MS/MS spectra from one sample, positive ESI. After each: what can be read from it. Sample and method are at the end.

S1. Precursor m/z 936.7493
    936.7472 [100.00] precursor
    607.4924 [39.89] C37H67O6+
    590.4840 [9.63]
    589.4811 [45.48] C37H65O5+
    478.3960 [19.41]
    313.2732 [20.36] C19H37O3+
    296.2309 [8.11]
    295.2264 [25.71] C18H31O3+
    278.2167 [8.66]
    277.2169 [8.88] C18H29O2+
    185.1171 [8.34] C10H17O3+
    114.0983 [8.28]
    113.0961 [8.65] C7H13O+
    95.0843 [14.82]
Which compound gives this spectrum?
Best ion formula, uncertain: C55H102NO10+. Observed at 797 s.

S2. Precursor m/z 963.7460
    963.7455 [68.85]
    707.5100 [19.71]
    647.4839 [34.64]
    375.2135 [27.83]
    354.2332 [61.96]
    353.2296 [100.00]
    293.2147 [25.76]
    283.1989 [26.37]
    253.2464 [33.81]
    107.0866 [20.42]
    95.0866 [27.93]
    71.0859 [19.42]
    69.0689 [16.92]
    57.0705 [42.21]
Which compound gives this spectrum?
Low-mass fragments fit 71.0859 C5H11+, 69.0689 C5H9+, 57.0705 C4H9+. Observed at 798 s.

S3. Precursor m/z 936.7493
    936.7473 [100.00] precursor
    645.4750 [13.53]
    607.4975 [24.13]
    590.4861 [19.35]
    589.4838 [41.06] C37H65O5+
    497.3817 [13.10] C29H53O6+
    477.3909 [15.61] C30H53O4+
    313.2731 [27.10] C19H37O3+
    295.2259 [29.61] C18H31O3+
    277.2148 [26.51] C18H29O2+
    157.1202 [14.07]
    139.1115 [20.32] C9H15O+
    113.0960 [17.99] C7H13O+
    105.0699 [11.48] C8H9+
What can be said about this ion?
Best ion formula, uncertain: C55H102NO10+. Likely class: Glycerolipids. This scan alone may not settle the call. Observed at 798 s.

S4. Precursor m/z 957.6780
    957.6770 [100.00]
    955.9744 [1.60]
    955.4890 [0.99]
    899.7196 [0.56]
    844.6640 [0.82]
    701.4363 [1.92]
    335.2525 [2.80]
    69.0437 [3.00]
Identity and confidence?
Best ion formula, uncertain: C53H98O12P+. This scan alone may not settle the call. Observed at 798 s.

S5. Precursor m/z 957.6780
    957.6796 [100.00] precursor
    923.7684 [2.50]
    729.5005 [1.36]
    649.3554 [2.29]
    643.4943 [11.27] C40H67O6+
    617.4135 [9.36]
    352.1968 [3.08]
    351.3062 [13.51] C26H39+
    351.1900 [3.52]
    309.2787 [4.14] C20H37O2+
    306.2490 [4.42]
    255.2121 [1.14]
    205.1573 [1.65]
    127.0533 [12.46] C10H7+
Annotation?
Likely the lipid PI 44:2 (C53H99O13P, [M+H-H2O]+). This scan alone may not settle the call. Observed at 799 s.

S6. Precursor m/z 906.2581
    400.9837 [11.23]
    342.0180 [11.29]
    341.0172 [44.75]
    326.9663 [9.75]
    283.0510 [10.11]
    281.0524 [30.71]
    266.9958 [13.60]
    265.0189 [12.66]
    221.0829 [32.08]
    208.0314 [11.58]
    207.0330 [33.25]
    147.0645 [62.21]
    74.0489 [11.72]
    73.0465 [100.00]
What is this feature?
Reads as siloxane background ion. Observed at 799 s.

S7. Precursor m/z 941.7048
    941.7051 [51.22] precursor
    686.4632 [45.90]
    685.4644 [30.86] C39H66NaO8+
    630.4770 [30.47]
    629.4745 [65.23]
    375.2482 [19.87]
    337.2251 [21.74]
    336.2226 [44.85]
    335.2188 [100.00] C18H32NaO4+
    135.0797 [16.05] C9H11O+
    95.0847 [28.08] C7H11+
    81.0711 [18.18]
    69.0716 [16.04]
    67.0543 [16.75] C5H7+
What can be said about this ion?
Likely formula C55H98O10 ([M+Na]+, ion C55H98NaO10+). This scan alone may not settle the call. Observed at 800 s.

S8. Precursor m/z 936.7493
    936.7525 [100.00] precursor
    607.4910 [56.15] C37H67O6+
    589.4805 [76.90] C37H65O5+
    369.2216 [25.46] C27H29O+
    313.2738 [70.36] C19H37O3+
    277.2155 [77.44] C18H29O2+
    259.2057 [33.67] C18H27O+
    193.1219 [29.35] C12H17O2+
    151.1108 [26.27] C10H15O+
    139.1128 [29.32]
    113.0952 [28.98] C7H13O+
    95.0491 [29.27] C6H7O+
    85.1003 [29.00] C6H13+
    67.0502 [29.00]
Which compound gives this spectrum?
Composition C55H102NO10+; not identified further. Likely class: Glycerolipids. This scan alone may not settle the call. Observed at 800 s.

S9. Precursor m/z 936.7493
    451.3768 [52.78] C28H51O4+
    295.2273 [59.03] C18H31O3+
    277.2157 [100.00] C18H29O2+
    239.2353 [43.41]
    175.1484 [34.28] C13H19+
    169.1208 [39.28]
    167.1073 [35.23] C10H15O2+
    121.1008 [49.05] C9H13+
    119.0849 [38.35] C9H11+
    99.0811 [34.91] C6H11O+
    95.0847 [61.62] C7H11+
    81.0688 [63.57]
    67.0534 [42.46] C5H7+
    57.0703 [40.06] C4H9+
Annotation?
Composition C55H102NO10+; not identified further. Likely class: Glycerolipids. This scan alone may not settle the call. Observed at 800 s.

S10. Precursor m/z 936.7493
    163.1127 [21.78]
    155.1038 [18.51]
    149.0946 [16.99]
    139.1128 [29.64]
    121.0997 [49.46]
    113.0953 [31.62] C7H13O+
    109.0996 [50.34]
    97.1016 [23.49] C7H13+
    95.0857 [100.00] C7H11+
    93.0694 [40.06] C7H9+
    85.1005 [37.84] C6H13+
    71.0861 [23.88] C5H11+
    67.0542 [22.33] C5H7+
    57.0698 [76.86] C4H9+
Annotation?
Likely formula C55H98O10 ([M+NH4]+, ion C55H102NO10+). Likely class: Glycerolipids. This scan alone may not settle the call. Observed at 800 s.

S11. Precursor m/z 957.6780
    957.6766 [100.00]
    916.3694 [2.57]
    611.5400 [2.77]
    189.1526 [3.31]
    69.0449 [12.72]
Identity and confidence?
Best ion formula, uncertain: C53H98O12P+. This scan alone may not settle the call. Observed at 800 s.

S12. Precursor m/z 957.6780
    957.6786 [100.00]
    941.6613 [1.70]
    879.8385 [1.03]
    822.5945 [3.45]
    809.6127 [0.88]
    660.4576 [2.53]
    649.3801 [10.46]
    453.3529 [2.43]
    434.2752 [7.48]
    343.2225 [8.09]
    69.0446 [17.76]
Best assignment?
Best ion formula, uncertain: C53H98O12P+. This scan alone may not settle the call. Observed at 800 s.

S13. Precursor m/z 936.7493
    936.7489 [100.00] precursor
    645.4696 [44.65]
    627.4546 [22.28]
    497.3845 [28.10] C29H53O6+
    478.4012 [25.44] C30H54O4+•
    313.2760 [35.42] C22H35N+•
    295.2250 [34.79] C18H31O3+
    277.2161 [50.78] C18H29O2+
    185.1114 [22.40]
    165.1619 [26.25]
    157.1233 [42.14]
    139.1125 [34.38] C9H15O+
    109.1003 [51.42] C8H13+
    67.0540 [34.11] C5H7+
Identity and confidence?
Composition C55H102NO10+; not identified further. This scan alone may not settle the call. Observed at 800 s.

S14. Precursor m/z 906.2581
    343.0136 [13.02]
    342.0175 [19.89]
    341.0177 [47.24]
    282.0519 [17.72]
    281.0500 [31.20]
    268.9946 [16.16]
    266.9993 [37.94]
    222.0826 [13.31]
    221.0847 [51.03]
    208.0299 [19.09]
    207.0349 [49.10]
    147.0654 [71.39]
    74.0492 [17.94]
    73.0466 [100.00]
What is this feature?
Reads as siloxane background ion. Observed at 801 s.

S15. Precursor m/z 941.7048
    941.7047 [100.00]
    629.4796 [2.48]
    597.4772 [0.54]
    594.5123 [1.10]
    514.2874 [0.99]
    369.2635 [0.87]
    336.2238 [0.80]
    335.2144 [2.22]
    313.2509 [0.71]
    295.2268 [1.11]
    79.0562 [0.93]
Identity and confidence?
Best ion formula, uncertain: C55H98NaO10+. This scan alone may not settle the call. Observed at 802 s.

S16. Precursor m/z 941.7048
    941.7047 [100.00] precursor
    939.3185 [1.51]
    688.4703 [1.35]
    686.4690 [3.92] C39H67NaO8+•
    685.4631 [6.55] C39H66NaO8+
    629.4752 [13.66]
    335.2215 [8.25] C20H31O4+
    125.0960 [1.86] C8H13O+
    111.1153 [1.88]
    99.0790 [1.80]
    97.1036 [1.23]
    95.0843 [2.22]
    69.0697 [2.31] C5H9+
    57.0700 [1.57] C4H9+
Best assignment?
Likely formula C55H98O10 ([M+Na]+, ion C55H98NaO10+). Observed at 802 s.

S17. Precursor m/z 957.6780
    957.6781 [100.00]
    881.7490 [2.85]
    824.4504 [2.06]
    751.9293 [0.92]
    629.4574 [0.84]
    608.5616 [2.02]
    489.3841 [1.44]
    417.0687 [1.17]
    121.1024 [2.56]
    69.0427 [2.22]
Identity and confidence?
Best ion formula, uncertain: C53H98O12P+. This scan alone may not settle the call. Observed at 802 s.

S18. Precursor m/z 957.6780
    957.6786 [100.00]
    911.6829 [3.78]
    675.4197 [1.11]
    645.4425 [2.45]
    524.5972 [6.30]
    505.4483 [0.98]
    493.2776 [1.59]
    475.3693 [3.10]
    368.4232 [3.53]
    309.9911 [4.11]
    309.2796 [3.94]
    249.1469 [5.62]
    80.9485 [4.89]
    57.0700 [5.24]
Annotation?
Best ion formula, uncertain: C53H98O12P+. This scan alone may not settle the call. Observed at 802 s.

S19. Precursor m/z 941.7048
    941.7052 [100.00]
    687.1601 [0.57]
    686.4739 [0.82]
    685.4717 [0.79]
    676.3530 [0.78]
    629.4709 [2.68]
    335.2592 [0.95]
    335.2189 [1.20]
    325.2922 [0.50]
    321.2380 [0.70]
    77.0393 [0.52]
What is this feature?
Best ion formula, uncertain: C55H98NaO10+. This scan alone may not settle the call. Observed at 803 s.

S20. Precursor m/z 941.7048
    941.7042 [66.65] precursor
    687.4725 [9.59]
    686.4665 [35.69]
    685.4612 [52.20] C39H66NaO8+
    630.4794 [46.41] C37H67NaO6+•
    629.4753 [83.74]
    336.2216 [22.16]
    335.2188 [100.00] C18H32NaO4+
    165.1261 [11.97]
    71.0861 [20.18] C5H11+
    69.0703 [16.63] C5H9+
    67.0554 [12.76]
    57.0336 [9.84] C3H5O+
    55.0539 [15.69] C4H7+
Identity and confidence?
Likely formula C55H98O10 ([M+Na]+, ion C55H98NaO10+). Likely class: Glycerolipids. Observed at 803 s.

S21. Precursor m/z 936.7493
    165.1255 [39.11]
    139.1116 [55.66] C9H15O+
    121.1010 [44.70] C9H13+
    113.0964 [42.02] C7H13O+
    109.1000 [53.76]
    95.0847 [54.69] C7H11+
    93.0696 [50.59] C7H9+
    85.1008 [63.38] C6H13+
    81.0694 [40.14] C6H9+
    79.0539 [47.90] C6H7+
    71.0859 [42.70] C5H11+
    69.0697 [98.54] C5H9+
    67.0538 [100.00] C5H7+
    57.0700 [57.23] C4H9+
What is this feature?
Best ion formula, uncertain: C55H102NO10+. Observed at 803 s.

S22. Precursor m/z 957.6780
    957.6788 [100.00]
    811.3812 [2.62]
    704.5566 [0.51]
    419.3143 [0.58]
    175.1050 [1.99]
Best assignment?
Best ion formula, uncertain: C53H98O12P+. This scan alone may not settle the call. Observed at 803 s.

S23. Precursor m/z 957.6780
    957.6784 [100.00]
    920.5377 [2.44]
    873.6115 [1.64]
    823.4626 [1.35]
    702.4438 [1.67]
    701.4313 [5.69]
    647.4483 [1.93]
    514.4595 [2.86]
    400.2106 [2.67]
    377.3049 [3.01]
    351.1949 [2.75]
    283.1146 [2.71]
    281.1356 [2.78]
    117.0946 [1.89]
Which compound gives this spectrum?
Best ion formula, uncertain: C53H98O12P+. This scan alone may not settle the call. Observed at 803 s.

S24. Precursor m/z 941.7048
    941.7053 [100.00] precursor
    685.4623 [0.68] C39H66NaO8+
    630.4852 [0.58]
    629.4728 [1.58] C37H66NaO6+
    335.2206 [0.86]
Best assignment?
Likely formula C55H98O10 ([M+Na]+, ion C55H98NaO10+). This scan alone may not settle the call. Observed at 804 s.

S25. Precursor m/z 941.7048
    941.7063 [100.00] precursor
    686.4684 [2.82] C39H67NaO8+•
    685.4627 [5.39] C39H66NaO8+
    631.4792 [1.10]
    630.4778 [4.23]
    629.4741 [8.47]
    588.3973 [1.02] C33H57NaO7+•
    336.2202 [2.85]
    335.2192 [5.80] C18H32NaO4+
    99.0423 [0.93] C3H8NaO2+
    81.0685 [1.06]
    68.0603 [1.11]
    57.0693 [1.90] C4H9+
    53.0393 [0.94] C4H5+
What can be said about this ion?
Likely formula C55H98O10 ([M+Na]+, ion C55H98NaO10+). Likely class: Glycerolipids. Observed at 804 s.

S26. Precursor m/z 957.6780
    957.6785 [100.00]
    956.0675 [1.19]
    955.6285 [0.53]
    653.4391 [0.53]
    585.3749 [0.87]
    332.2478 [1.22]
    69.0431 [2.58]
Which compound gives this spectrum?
Best ion formula, uncertain: C53H98O12P+. This scan alone may not settle the call. Observed at 805 s.

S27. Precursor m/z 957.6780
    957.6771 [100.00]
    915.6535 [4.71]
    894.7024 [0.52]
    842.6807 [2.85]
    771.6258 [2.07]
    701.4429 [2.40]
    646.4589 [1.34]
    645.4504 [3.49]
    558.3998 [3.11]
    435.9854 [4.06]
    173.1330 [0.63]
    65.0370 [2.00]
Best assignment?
Best ion formula, uncertain: C53H98O12P+. This scan alone may not settle the call. Observed at 805 s.

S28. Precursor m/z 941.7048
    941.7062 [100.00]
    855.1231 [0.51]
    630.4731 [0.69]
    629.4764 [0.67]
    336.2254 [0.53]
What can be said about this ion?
Likely formula C55H98O10 ([M+Na]+, ion C55H98NaO10+). Likely class: Glycerolipids. This scan alone may not settle the call. Observed at 805 s.

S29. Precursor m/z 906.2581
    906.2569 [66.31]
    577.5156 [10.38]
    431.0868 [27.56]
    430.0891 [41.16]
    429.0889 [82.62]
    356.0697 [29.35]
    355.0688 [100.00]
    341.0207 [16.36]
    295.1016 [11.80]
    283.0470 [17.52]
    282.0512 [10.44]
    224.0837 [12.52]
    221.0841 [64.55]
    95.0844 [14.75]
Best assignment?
Reads as siloxane background ion. Observed at 805 s.

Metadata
Sample origin: Tunicata
Instrument: 6545 Q-TOF LC/MS
Preparation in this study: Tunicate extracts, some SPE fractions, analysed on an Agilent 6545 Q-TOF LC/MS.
Method: Agilent 6545 Q-TOF LC/MS
Material: tunicate
Project: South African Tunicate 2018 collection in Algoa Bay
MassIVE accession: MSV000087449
